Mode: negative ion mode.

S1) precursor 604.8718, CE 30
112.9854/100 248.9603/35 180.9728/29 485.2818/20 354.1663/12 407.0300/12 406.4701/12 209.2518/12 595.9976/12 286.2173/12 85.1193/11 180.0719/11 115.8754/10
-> Likely inorganic or metal-containing ion. The spectrum may be mixed. It comes off at 4.5 min.

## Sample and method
Sample origin: Helicoverpa armigera
Acquired on: Thermo Fusion Tribrid Orbitrap
Method: negative mode
Treatment: artificial diet (control)
Material: whole larvae
Time: mid response (12-24 h)
Medium: artificial diet
Sample metadata: sample source: Mid
Data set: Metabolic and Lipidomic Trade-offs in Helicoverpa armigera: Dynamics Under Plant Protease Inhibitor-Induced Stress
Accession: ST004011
